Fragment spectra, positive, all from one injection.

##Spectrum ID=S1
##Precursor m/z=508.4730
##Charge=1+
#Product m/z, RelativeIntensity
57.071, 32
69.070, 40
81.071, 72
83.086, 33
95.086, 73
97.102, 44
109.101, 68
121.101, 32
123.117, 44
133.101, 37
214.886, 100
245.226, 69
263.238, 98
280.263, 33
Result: Fragments with one fitting formula: 133.101 C10H13+, 123.117 C9H15+, 121.101 C9H13+, 109.101 C8H13+, 97.102 C7H13+, 95.086 C7H11+, 83.086 C6H11+, 81.071 C6H9+, 69.070 C5H9+, 57.071 C4H9+. Formula: undetermined. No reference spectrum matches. tR 475 s.

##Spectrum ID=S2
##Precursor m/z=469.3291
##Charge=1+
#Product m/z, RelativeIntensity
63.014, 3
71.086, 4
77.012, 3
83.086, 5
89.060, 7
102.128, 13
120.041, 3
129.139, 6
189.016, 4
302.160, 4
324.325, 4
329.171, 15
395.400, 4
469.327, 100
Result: Fragments with one fitting formula: 129.139 C7H17N2+, 102.128 C6H16N+, 89.060 C4H9O2+, 83.086 C6H11+, 71.086 C5H11+. Possible markers: 89.060 (polyethylene glycol unit). Formula: undetermined. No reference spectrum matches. tR 476 s.

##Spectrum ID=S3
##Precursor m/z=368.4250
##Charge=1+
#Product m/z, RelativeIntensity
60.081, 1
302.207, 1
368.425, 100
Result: Best ion formula, uncertain: C25H54N+. Estimated probability 0.79. tR 477 s.
Peak assignments: 368.425: precursor; 60.081: C3H10N+

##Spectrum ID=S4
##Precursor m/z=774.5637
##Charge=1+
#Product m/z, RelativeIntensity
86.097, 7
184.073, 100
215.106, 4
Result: C42H81NO9P+; most likely C42H80NO9P as [M+H]+. No structure assigned. Estimated probability 0.85. tR 477 s.
Peak assignments: 215.106: C14H15O2+; 184.073: C5H15NO4P+; 86.097: C5H12N+

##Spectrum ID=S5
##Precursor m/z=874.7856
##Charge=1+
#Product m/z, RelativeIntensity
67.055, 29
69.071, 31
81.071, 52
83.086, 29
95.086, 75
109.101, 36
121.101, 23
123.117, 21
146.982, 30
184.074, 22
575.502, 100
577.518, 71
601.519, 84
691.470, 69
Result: The ion is C55H104NO6+. Estimated probability 0.99. tR 477 s.
Peak assignments: 601.519: C39H69O4+; 577.518: C37H69O4+; 184.074: C9H12O4+•; 123.117: C9H15+; 121.101: C9H13+; 109.101: C8H13+; 95.086: C7H11+; 83.086: C6H11+; 81.071: C6H9+; 69.071: C5H9+; 67.055: C5H7+

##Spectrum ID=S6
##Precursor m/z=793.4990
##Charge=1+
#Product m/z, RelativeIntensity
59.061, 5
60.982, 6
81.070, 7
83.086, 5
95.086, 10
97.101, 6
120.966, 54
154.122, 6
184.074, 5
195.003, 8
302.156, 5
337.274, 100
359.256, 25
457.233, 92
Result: Best ion formula, uncertain: C42H75NaO10P+. This scan alone may not settle the call. Estimated probability 0.72. tR 479 s.
Peak assignments: 457.233: C21H39NaO7P+; 359.256: C21H36NaO3+; 195.003: C3H9NaO6P+; 97.101: C7H13+; 95.086: C7H11+; 83.086: C6H11+; 81.070: C6H9+

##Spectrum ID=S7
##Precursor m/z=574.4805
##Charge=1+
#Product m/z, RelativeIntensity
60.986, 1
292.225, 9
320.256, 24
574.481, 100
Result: Ranked ion formulas (unconfirmed): C34H65NNaO4+ (90% of fragment height). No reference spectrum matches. tR 481 s.

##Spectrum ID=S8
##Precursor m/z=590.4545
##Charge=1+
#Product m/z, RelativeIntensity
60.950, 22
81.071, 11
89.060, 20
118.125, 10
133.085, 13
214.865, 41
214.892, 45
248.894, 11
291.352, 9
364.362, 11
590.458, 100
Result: Fragments with one fitting formula: 89.060 C4H9O2+, 81.071 C6H9+. Possible markers: 89.060 (polyethylene glycol unit). Formula: undetermined. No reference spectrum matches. tR 482 s.

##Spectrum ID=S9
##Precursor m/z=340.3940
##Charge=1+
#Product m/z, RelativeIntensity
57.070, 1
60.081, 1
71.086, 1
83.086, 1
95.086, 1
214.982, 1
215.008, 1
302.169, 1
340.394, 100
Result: The ion is C23H50N+. This scan alone may not settle the call. tR 483 s.

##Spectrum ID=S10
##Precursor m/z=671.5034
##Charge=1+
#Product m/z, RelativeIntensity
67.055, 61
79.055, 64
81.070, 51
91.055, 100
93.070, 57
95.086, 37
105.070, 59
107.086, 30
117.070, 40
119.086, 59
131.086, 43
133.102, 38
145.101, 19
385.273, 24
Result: Best ion formula, uncertain: C45H67O4+. tR 485 s.
Peak assignments: 145.101: C11H13+; 133.102: C10H13+; 131.086: C10H11+; 119.086: C9H11+; 117.070: C9H9+; 107.086: C8H11+; 105.070: C8H9+; 95.086: C7H11+; 93.070: C7H9+; 91.055: C7H7+; 81.070: C6H9+; 79.055: C6H7+; 67.055: C5H7+

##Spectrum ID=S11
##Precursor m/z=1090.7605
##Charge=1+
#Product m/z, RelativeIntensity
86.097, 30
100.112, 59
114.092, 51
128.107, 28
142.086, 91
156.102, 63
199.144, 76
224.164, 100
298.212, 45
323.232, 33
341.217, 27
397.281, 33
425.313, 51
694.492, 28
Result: C55H100N11O11+; most likely C55H99N11O11 as [M+H]+. No structure assigned. Estimated probability 0.78. tR 489 s.
Peak assignments: 323.232: C14H27N8O+; 199.144: C10H19N2O2+; 156.102: C8H14NO2+; 142.086: C7H12NO2+; 128.107: C7H14NO+; 114.092: C6H12NO+; 100.112: C6H14N+; 86.097: C5H12N+
Structure candidates for C55H99N11O11 [M+H]+, most likely first: CCC1NC(=O)CN(C)C(=O)C(C(C)C)N(C)C(=O)C(CC(C)C)N(C)C(=O)C(CC(C)C)N(C)C(=O)C(C)NC(=O)C(C)NC(=O)C(CC(C)C)N(C)C(=O)C(C(C)C)NC(=O)C(CC(C)C)N(C)C(=O)CN(C)C1=O 0.17; none of these 0.83

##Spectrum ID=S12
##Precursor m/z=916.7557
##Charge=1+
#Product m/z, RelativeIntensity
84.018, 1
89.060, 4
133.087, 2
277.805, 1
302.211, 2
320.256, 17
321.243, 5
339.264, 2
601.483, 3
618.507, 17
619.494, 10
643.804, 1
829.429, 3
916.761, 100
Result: Fragments with one fitting formula: 133.087 C6H13O3+, 89.060 C4H9O2+. Possible markers: 89.060 (polyethylene glycol unit). Formula: undetermined. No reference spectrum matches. tR 491 s.

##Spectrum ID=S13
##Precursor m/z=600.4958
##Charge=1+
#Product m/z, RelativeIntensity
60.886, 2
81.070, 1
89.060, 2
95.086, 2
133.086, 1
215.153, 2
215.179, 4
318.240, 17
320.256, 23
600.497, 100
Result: Fragments with one fitting formula: 95.086 C7H11+, 89.060 C4H9O2+, 81.070 C6H9+. Ranked ion formulas (unconfirmed): C36H67NNaO4+ (82% of fragment height). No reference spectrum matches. tR 492 s.

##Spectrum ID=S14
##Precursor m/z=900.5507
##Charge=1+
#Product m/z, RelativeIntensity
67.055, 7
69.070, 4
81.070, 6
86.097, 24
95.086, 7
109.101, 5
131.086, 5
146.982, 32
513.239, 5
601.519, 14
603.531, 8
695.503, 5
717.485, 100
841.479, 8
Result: Probably PC 44:12, C52H80NO8P, as [M+Na]+. Estimated probability 0.73. tR 493 s.
Peak assignments: 841.479: C49H71NaO8P+ (loss of C3H9N); 513.239: C27H39NaO6P+; 146.982: C2H5NaO4P+; 131.086: C10H11+; 109.101: C8H13+; 95.086: C7H11+; 86.097: C5H12N+; 81.070: C6H9+; 69.070: C5H9+; 67.055: C5H7+

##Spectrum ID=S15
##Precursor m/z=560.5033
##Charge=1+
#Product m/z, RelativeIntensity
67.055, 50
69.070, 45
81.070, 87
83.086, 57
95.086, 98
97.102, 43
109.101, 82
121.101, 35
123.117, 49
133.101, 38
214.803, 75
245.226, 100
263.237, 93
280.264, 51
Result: The ion is C36H66NO3+. Estimated probability 0.94. tR 495 s.
Peak assignments: 280.264: C18H34NO+; 263.237: C18H31O+; 133.101: C10H13+; 123.117: C9H15+; 121.101: C9H13+; 109.101: C8H13+; 97.102: C7H13+; 95.086: C7H11+; 83.086: C6H11+; 81.070: C6H9+; 69.070: C5H9+; 67.055: C5H7+

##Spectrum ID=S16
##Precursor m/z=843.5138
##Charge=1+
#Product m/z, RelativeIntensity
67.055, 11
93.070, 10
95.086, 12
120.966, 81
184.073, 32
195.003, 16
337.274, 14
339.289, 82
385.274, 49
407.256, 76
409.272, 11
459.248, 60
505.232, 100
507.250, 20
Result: Fragments with one fitting formula: 95.086 C7H11+, 93.070 C7H9+, 67.055 C5H7+. Formula: undetermined. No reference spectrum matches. tR 496 s.

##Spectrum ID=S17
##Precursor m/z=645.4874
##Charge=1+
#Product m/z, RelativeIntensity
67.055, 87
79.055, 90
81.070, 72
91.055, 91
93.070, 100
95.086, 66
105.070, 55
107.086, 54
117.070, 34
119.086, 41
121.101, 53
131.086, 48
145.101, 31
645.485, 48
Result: Ranked ion formulas (unconfirmed): C43H65O4+ (100% of fragment height). Top candidate: [M+H]+ of C43H64O4. Under C43H65O4+: fragments: 145.101 C11H13+, 131.086 C10H11+, 121.101 C9H13+, 119.086 C9H11+, 117.070 C9H9+, 107.086 C8H11+, 105.070 C8H9+, 95.086 C7H11+, 93.070 C7H9+, 91.055 C7H7+, 81.070 C6H9+, 79.055 C6H7+, 67.055 C5H7+. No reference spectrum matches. tR 496 s.

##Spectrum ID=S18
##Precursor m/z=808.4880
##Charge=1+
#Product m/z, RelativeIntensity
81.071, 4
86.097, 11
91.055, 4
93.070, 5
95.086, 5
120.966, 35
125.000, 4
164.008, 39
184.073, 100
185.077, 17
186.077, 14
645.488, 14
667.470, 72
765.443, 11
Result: The ion is C45H72NNaO8P+. This ion alone may not settle the call. tR 498 s.

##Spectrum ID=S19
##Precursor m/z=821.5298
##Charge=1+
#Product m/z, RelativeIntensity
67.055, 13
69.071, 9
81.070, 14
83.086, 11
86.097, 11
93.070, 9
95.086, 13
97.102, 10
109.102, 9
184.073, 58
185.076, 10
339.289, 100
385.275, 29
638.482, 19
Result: Fragments with one fitting formula: 109.102 C8H13+, 97.102 C7H13+, 95.086 C7H11+, 93.070 C7H9+, 86.097 C5H12N+, 83.086 C6H11+, 81.070 C6H9+, 69.071 C5H9+, 67.055 C5H7+. Formula: undetermined. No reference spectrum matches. tR 499 s.

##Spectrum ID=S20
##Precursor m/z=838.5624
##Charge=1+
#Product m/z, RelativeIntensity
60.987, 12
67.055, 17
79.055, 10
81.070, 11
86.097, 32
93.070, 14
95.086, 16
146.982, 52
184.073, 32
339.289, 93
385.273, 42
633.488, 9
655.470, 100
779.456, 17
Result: Best ion formula, uncertain: C46H81NO10P+. This ion alone may not settle the call. Estimated probability 0.78. tR 499 s.
Peak assignments: 655.470: C37H68O7P+; 633.488: C35H70O7P+; 184.073: C9H12O4+•; 95.086: C7H11+; 93.070: C7H9+; 81.070: C6H9+; 79.055: C6H7+; 67.055: C5H7+

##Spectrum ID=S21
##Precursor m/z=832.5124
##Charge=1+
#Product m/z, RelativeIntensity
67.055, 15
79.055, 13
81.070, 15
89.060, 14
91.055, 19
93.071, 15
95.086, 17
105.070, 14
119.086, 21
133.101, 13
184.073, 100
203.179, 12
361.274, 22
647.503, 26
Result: A weak lead: PS 40:8, C46H74NO10P, [M+H]+. Estimated probability 0.55. tR 499 s.
Peak assignments: 361.274: C23H37O3+; 184.073: C5H15NO4P+; 133.101: C10H13+; 119.086: C9H11+; 105.070: C8H9+; 95.086: C7H11+; 93.071: C7H9+; 91.055: C7H7+; 81.070: C6H9+; 79.055: C6H7+; 67.055: C5H7+

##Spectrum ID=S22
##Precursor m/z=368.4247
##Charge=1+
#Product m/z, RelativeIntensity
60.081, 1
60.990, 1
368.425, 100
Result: Best ion formula, uncertain: C25H54N+. Estimated probability 0.82. tR 501 s.
Peak assignments: 368.425: precursor; 60.081: C3H10N+
Structure candidates for C25H54N [M]+, most likely first: docosyl(trimethyl)azanium, CCCCCCCCCCCCCCCCCCCCCC[N+](C)(C)C 0.10; docosan-3-yl(trimethyl)azanium, CCCCCCCCCCCCCCCCCCCC(CC)[N+](C)(C)C 0.04; docosan-4-yl(trimethyl)azanium, CCCCCCCCCCCCCCCCCCC(CCC)[N+](C)(C)C 0.03; docosan-5-yl(trimethyl)azanium, CCCCCCCCCCCCCCCCCC(CCCC)[N+](C)(C)C 0.03; docosan-6-yl(trimethyl)azanium, CCCCCCCCCCCCCCCCC(CCCCC)[N+](C)(C)C 0.03; none of these 0.77

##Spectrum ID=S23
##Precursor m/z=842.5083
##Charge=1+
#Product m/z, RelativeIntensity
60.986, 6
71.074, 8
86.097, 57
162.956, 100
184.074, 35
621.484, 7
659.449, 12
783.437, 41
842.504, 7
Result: A weak lead: PC 38:7, C46H78NO8P, [M+K]+. This ion alone may not settle the call. Estimated probability 0.58. tR 501 s.
Peak assignments: 842.504: precursor; 783.437: C43H69KO8P+ (loss of C3H9N); 162.956: C2H5KO4P+; 86.097: C5H12N+

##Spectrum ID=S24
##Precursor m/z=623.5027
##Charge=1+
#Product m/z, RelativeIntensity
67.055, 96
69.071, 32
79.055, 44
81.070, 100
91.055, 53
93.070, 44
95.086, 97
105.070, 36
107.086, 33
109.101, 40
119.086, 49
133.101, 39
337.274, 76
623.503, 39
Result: Best ion formula, uncertain: C41H67O4+. tR 502 s.
Peak assignments: 623.503: precursor; 337.274: C21H37O3+; 133.101: C10H13+; 119.086: C9H11+; 109.101: C8H13+; 107.086: C8H11+; 105.070: C8H9+; 95.086: C7H11+; 93.070: C7H9+; 91.055: C7H7+; 81.070: C6H9+; 79.055: C6H7+; 69.071: C5H9+; 67.055: C5H7+

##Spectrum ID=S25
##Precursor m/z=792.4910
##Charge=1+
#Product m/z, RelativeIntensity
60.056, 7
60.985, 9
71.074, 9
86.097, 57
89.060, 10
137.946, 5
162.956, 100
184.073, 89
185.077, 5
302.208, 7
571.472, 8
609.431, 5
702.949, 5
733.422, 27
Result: Losses from the precursor: C3H9N to 733.422. Fragments with one fitting formula: 89.060 C4H9O2+, 86.097 C5H12N+. Formula: undetermined. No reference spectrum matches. tR 502 s.

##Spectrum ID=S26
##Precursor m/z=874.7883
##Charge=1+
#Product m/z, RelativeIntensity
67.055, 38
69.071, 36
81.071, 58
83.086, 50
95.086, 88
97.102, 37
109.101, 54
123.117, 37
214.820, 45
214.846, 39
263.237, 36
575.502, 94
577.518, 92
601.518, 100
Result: The ion is C55H104NO6+. Estimated probability 0.95. tR 505 s.
Peak assignments: 263.237: C18H31O+; 123.117: C9H15+; 109.101: C8H13+; 97.102: C7H13+; 95.086: C7H11+; 83.086: C6H11+; 81.071: C6H9+; 69.071: C5H9+; 67.055: C5H7+

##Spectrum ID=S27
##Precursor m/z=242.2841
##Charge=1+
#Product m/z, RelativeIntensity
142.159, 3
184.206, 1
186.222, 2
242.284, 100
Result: Likely Tetrabutylammonium, CCCC[N+](CCCC)(CCCC)CCCC or a close isomer (C16H36N, [M]+). Estimated probability 0.88. tR 506 s.
Peak assignments: 242.284: precursor; 186.222: C12H28N+ (loss of C4H8); 184.206: C12H26N+ (loss of C4H10); 142.159: C9H20N+
Structure candidates for C16H36N [M]+, most likely first: Tetrabutylammonium, CCCC[N+](CCCC)(CCCC)CCCC 0.48; none of these 0.52

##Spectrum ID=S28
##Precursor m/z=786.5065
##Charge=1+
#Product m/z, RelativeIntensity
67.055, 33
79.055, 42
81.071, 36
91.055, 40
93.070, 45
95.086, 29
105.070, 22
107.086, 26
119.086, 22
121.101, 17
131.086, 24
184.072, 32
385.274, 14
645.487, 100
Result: The ion is C45H73NO8P+. Likely class: Glycerophospholipids. Estimated probability 1.00. tR 506 s.
Peak assignments: 131.086: C10H11+; 121.101: C9H13+; 119.086: C9H11+; 107.086: C8H11+; 105.070: C8H9+; 95.086: C7H11+; 93.070: C7H9+; 91.055: C7H7+; 81.071: C6H9+; 79.055: C6H7+; 67.055: C5H7+

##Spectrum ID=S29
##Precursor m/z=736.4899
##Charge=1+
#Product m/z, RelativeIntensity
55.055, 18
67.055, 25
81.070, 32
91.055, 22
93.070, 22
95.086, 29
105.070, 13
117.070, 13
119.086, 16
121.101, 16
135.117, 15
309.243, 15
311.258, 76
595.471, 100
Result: The ion is C41H71NO8P+. Estimated probability 1.00. tR 507 s.
Peak assignments: 309.243: C19H33O3+; 135.117: C10H15+; 121.101: C9H13+; 119.086: C9H11+; 117.070: C9H9+; 105.070: C8H9+; 95.086: C7H11+; 93.070: C7H9+; 91.055: C7H7+; 81.070: C6H9+; 67.055: C5H7+; 55.055: C4H7+

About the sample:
Organism: Mus musculus
MS platform: Thermo Q Exactive HF-X Orbitrap
Study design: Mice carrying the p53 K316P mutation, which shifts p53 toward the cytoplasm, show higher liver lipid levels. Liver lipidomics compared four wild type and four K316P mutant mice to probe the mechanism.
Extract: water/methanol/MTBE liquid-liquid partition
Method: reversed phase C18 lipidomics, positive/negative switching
Material: liver
Genotype: wild type
Strain: C57BL/6J
Project: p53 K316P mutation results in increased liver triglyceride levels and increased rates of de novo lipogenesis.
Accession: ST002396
